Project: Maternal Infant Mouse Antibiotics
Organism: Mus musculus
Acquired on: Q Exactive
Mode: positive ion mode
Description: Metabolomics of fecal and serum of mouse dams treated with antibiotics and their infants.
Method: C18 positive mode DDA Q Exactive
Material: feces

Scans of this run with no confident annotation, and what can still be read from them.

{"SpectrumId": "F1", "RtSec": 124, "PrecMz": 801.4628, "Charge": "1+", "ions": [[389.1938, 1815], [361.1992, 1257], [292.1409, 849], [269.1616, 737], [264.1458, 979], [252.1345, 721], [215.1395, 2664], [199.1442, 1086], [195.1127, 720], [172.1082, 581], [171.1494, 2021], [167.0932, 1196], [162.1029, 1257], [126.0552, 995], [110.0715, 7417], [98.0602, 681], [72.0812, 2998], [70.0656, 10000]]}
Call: Low-mass fragments fit 172.1082 C7H14N3O2+, 171.1494 C9H19N2O+, 167.0932 C7H11N4O+, 162.1029 C9H12N3+, 126.0552 C6H8NO2+, 110.0715 C5H8N3+, 98.0602 C5H8NO+, 72.0812 C4H10N+, 70.0656 C4H8N+. Often a marker: 110.0715 (histidine immonium), 70.0656 (proline immonium); isomers are possible.

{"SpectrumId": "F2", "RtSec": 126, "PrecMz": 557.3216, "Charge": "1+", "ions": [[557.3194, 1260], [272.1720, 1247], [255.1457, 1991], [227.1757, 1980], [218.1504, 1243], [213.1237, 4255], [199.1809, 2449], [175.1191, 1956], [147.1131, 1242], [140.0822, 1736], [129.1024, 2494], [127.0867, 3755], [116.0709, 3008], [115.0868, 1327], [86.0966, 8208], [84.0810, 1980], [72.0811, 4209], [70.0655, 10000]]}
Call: Low-mass fragments fit 147.1131 C6H15N2O2+, 140.0822 C6H10N3O+, 129.1024 C6H13N2O+, 127.0867 C6H11N2O+, 116.0709 C5H10NO2+, 115.0868 C5H11N2O+, 86.0966 C5H12N+, 84.0810 C5H10N+, 72.0811 C4H10N+, 70.0655 C4H8N+. Often a marker: 86.0966 (leucine or isoleucine immonium), 84.0810 (lysine or pipecolate immonium), 70.0655 (proline immonium); isomers are possible.

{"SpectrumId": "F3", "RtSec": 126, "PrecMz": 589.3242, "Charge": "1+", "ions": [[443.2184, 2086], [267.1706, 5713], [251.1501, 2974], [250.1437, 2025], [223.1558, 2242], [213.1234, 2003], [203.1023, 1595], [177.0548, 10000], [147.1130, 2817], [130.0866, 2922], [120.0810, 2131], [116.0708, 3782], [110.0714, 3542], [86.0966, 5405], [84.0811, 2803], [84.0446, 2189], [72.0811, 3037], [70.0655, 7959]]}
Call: Low-mass fragments fit 147.1130 C6H15N2O2+, 130.0866 C6H12NO2+, 120.0810 C8H10N+, 116.0708 C5H10NO2+, 110.0714 C5H8N3+, 86.0966 C5H12N+, 84.0811 C5H10N+, 84.0446 C4H6NO+, 72.0811 C4H10N+, 70.0655 C4H8N+. Often a marker: 120.0810 (phenylalanine immonium), 110.0714 (histidine immonium), 86.0966 (leucine or isoleucine immonium); isomers are possible. Tentative formulas, best first: C30H45N4O8+ 0.26.
